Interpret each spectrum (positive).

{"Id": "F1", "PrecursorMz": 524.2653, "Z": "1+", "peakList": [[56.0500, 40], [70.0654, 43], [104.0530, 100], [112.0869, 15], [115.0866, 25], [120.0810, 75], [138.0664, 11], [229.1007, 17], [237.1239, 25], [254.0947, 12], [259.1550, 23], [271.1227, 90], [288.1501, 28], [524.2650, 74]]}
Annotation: [M+H]+ of C23H37N7O5S; a weak lead is Met-Arg-Phe-Ala acetate salt, CSCCC(N)C(=O)NC(CCCN=C(N)N)C(=O)NC(Cc1ccccc1)C(=O)NC(C)C(=O)O or something close to it. Observed at 0.6 min.
Candidates for C23H37N7O5S [M+H]+, with the chance of each: Met-Arg-Phe-Ala acetate salt, CSCCC(N)C(=O)NC(CCCN=C(N)N)C(=O)NC(Cc1ccccc1)C(=O)NC(C)C(=O)O 0.24; something else 0.76
Peaks: 56.0500 C3H6N+; 70.0654 C4H8N+; 104.0530 C4H10NS+; 112.0869 C5H10N3+; 115.0866 C5H11N2O+; 120.0810 C8H10N+; 138.0664 C6H8N3O+; 237.1239 C12H17N2O3+; 524.2650 C23H38N7O5S+ (precursor)

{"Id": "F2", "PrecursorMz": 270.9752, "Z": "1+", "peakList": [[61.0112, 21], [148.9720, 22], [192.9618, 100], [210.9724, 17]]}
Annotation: Likely inorganic or metal-containing ion. Observed at 0.7 min.

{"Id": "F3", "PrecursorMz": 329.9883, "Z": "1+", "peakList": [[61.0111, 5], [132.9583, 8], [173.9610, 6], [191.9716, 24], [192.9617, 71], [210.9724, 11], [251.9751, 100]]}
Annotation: Likely inorganic or metal-containing ion. Observed at 0.8 min.

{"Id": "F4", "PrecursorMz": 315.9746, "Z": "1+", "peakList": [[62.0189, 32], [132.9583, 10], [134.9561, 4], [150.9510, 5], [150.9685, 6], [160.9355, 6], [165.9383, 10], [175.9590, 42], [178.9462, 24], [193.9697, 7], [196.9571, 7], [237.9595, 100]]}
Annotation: Likely inorganic or metal-containing ion. Observed at 0.8 min.

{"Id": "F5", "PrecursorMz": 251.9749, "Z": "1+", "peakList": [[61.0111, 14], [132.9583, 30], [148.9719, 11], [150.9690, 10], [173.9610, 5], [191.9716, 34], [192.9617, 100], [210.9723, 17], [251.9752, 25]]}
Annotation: Likely inorganic or metal-containing ion. Observed at 0.9 min.

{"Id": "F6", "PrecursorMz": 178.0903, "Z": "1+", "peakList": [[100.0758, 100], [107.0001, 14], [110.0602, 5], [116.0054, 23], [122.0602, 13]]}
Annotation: Best ion formula, uncertain: C7H16NO2S+. Observed at 0.9 min.
Peaks: 100.0758 C5H10NO+ loss of C2H6OS; 110.0602 C6H8NO+ loss of CH8OS

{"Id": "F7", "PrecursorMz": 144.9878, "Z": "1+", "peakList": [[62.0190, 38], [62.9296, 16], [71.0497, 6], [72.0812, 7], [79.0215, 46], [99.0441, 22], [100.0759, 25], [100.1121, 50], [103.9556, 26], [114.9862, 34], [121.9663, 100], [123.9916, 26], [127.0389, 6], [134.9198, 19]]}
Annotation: Not annotated. Observed at 0.9 min.

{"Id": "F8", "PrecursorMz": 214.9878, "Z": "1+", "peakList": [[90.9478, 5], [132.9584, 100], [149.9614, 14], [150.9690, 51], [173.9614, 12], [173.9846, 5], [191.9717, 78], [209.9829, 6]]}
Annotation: Likely inorganic or metal-containing ion. Observed at 1.2 min.

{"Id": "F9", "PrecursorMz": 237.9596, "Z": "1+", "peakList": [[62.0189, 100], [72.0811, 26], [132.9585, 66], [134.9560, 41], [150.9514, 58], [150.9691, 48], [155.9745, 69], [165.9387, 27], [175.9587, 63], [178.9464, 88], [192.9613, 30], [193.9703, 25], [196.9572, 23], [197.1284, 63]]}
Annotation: Likely inorganic or metal-containing ion. Observed at 1.4 min.

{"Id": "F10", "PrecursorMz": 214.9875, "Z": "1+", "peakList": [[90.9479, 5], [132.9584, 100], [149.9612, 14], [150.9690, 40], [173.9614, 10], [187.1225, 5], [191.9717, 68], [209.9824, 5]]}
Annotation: Likely inorganic or metal-containing ion. Observed at 1.5 min.

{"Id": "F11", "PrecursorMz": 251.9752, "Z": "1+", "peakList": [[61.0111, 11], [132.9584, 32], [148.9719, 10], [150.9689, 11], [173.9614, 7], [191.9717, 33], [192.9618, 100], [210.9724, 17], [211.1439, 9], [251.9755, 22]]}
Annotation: Likely inorganic or metal-containing ion. Observed at 1.9 min.

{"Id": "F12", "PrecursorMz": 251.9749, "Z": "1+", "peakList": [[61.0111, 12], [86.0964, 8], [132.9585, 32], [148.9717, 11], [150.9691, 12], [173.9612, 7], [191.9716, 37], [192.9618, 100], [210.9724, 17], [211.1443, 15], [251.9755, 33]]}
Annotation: Likely inorganic or metal-containing ion. Observed at 2.5 min.

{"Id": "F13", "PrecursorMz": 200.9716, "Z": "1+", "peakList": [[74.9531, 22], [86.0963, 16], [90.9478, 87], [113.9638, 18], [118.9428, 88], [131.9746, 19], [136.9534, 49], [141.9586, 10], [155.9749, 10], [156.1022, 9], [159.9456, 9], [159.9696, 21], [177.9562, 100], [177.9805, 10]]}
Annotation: Likely inorganic or metal-containing ion. Observed at 2.7 min.

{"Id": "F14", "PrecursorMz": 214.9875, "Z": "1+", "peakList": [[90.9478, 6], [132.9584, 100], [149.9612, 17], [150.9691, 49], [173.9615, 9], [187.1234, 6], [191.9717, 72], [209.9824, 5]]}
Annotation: Likely inorganic or metal-containing ion. Observed at 2.8 min.

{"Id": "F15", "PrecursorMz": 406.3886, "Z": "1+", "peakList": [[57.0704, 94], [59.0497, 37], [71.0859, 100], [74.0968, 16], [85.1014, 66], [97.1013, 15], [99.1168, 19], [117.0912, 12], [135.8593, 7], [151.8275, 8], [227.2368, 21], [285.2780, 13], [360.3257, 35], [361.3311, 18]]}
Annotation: Ion C23H52NO4+, likely [M+NH4]+ of C23H48O4; structure open. Observed at 12.2 min.
Candidates for C23H48O4 [M+NH4]+, with the chance of each: CCCCCCCCCCCCOCC(C)OCC(C)OCC(C)OCC (in silico) 0.16; CCCCCCCCCCCCCCOCC(C)OCC(C)OCC(C)O 0.13; something else 0.71
Peaks: 57.0704 C4H9+; 59.0497 C3H7O+; 71.0859 C5H11+; 85.1014 C6H13+; 97.1013 C7H13+; 99.1168 C7H15+; 117.0912 C6H13O2+; 361.3311 C21H45O4+ loss of C2H7N

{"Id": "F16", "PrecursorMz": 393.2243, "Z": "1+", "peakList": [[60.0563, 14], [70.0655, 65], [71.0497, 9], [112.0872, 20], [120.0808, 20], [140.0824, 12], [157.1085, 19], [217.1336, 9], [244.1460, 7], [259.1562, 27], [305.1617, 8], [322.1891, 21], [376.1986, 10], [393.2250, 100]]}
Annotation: Likely CC(NC(=O)C(Cc1ccccc1)NC(=O)C(N)CCCN=C(N)N)C(=O)O or a close isomer (C18H28N6O4, [M+H]+). Observed at 14.0 min.
Candidates for C18H28N6O4 [M+H]+, with the chance of each: CC(NC(=O)C(Cc1ccccc1)NC(=O)C(N)CCCN=C(N)N)C(=O)O 0.71; something else 0.29
Peaks: 70.0655 C4H8N+; 71.0497 C4H7O+; 112.0872 C5H10N3+; 120.0808 C8H10N+; 140.0824 C6H10N3O+; 157.1085 C6H13N4O+; 217.1336 C13H17N2O+ loss of C5H12N4O3; 259.1562 C14H19N4O+ loss of C4H10N2O3; 305.1617 C15H21N4O3+ loss of C3H8N2O; 376.1986 C18H26N5O4+ loss of NH3; 393.2250 C18H29N6O4+ (precursor)

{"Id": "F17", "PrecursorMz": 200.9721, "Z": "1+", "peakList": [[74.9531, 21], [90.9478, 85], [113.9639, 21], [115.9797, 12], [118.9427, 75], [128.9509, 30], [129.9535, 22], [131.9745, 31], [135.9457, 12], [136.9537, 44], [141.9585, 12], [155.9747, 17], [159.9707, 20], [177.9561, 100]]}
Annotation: Likely inorganic or metal-containing ion. Observed at 14.8 min.

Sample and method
Mass spectrometer: Q Exactive
Run type: blank
Method: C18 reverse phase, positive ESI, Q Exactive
Project: Bacteroides thetaiotaomicron
Tags: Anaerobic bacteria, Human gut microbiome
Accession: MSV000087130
